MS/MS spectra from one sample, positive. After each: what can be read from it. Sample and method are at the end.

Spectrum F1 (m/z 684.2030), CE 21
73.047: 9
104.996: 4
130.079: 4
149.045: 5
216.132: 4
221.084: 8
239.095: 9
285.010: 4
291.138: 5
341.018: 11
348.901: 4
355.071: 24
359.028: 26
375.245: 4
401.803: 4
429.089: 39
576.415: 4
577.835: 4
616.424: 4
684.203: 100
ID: Reads as siloxane background ion. Elutes at 29.7 min.

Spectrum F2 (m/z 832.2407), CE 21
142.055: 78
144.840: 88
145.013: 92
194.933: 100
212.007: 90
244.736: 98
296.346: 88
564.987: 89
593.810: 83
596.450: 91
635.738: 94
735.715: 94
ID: Reads as siloxane background ion. This scan alone may not settle the call. Elutes at 29.7 min.

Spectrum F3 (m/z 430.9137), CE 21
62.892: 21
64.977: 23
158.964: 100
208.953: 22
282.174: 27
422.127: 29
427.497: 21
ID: Reads as inorganic or metal-containing ion. Elutes at 29.7 min.

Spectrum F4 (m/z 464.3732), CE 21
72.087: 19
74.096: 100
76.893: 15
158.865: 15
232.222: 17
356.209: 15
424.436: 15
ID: Tentative composition C28H50NO4+. Elutes at 29.7 min.
Annotated peaks: 74.096 C4H12N+

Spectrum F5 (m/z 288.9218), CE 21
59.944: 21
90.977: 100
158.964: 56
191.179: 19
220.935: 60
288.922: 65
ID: Reads as inorganic or metal-containing ion. This scan alone may not settle the call. Elutes at 29.6 min.

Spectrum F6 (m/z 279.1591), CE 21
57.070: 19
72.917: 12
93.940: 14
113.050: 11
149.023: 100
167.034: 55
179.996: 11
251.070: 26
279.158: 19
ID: [M+H]+ of C16H22O4; best candidate, uncertain: MEHP, CCCCC(CC)COC(=O)c1ccccc1C(=O)O. Likely class: Benzene and substituted derivatives. Elutes at 29.7 min.
Annotated peaks: 57.070 C4H9+; 149.023 C8H5O3+; 167.034 C8H7O4+; 279.158 C16H23O4+ precursor
Candidates for C16H22O4 [M+H]+, with the chance of each: MEHP, CCCCC(CC)COC(=O)c1ccccc1C(=O)O, p=0.64; Octyl hydrogen phthalate, CCCCCCCCOC(=O)c1ccccc1C(=O)O, p=0.04; something else, p=0.32

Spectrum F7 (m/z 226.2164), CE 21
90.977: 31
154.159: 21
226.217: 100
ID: Tentative composition C14H28NO+. The spectrum may be mixed. Elutes at 29.6 min.

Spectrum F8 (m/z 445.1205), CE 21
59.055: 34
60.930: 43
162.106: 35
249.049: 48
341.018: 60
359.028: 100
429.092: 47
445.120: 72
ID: Reads as siloxane background ion. This scan alone may not settle the call. Elutes at 29.7 min.

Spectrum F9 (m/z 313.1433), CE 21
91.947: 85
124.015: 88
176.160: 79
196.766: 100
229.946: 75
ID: Tentative composition C19H21O4+. Some main peaks are unassigned, so the spectrum may be mixed. Elutes at 29.7 min.

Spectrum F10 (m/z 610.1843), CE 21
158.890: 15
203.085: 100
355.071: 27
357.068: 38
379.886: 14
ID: Reads as siloxane background ion. This scan alone may not settle the call. Elutes at 29.6 min.

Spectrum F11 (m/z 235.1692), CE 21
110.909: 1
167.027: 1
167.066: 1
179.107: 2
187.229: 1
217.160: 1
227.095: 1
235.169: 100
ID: Tentative composition C15H23O2+. Elutes at 29.7 min.

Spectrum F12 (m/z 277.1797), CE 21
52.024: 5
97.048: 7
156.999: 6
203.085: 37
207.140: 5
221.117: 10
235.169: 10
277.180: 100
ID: Tentative composition C17H25O3+. Elutes at 29.7 min.

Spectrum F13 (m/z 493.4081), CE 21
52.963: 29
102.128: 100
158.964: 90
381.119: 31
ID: Tentative composition C30H54NO4+. The selected precursor is its M+1 isotope peak. Elutes at 29.6 min.

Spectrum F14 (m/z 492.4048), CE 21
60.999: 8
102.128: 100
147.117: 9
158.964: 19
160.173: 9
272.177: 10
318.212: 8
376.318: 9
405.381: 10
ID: Tentatively CCCCCCNC(=O)CCC(C)C1CCC2C3C(O)CC4CC(O)CCC4(C)C3CC(O)C12C or a related isomer (C30H53NO4, [M+H]+). This scan alone may not settle the call. Elutes at 29.6 min.
Annotated peaks: 102.128 C6H16N+; 147.117 C11H15+
Candidates for C30H53NO4 [M+H]+, with the chance of each: CCCCCCNC(=O)CCC(C)C1CCC2C3C(O)CC4CC(O)CCC4(C)C3CC(O)C12C, p=0.36; CCCCCCNC(=O)CCC(C)C1CCC2C3C(O)C(O)C4CC(O)CCC4(C)C3CCC12C (in silico), p=0.05; something else, p=0.59

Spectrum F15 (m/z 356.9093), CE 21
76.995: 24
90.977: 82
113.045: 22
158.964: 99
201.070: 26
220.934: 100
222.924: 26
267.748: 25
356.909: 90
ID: Reads as inorganic or metal-containing ion. Elutes at 29.7 min.

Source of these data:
Species: Homo sapiens; human cytomegalovirus
Acquired on: Thermo Orbitrap Exploris 240
Sample metadata: time: 72 hours post infection; treatment: HCMV infection with vehicle (water); material: cultured primary fibroblast cells; method: positive mode, reversed phase C18; strain: primary human foreskin fibroblasts (HFF); sample source: Primary human fibroblast cells (HFF)
Project: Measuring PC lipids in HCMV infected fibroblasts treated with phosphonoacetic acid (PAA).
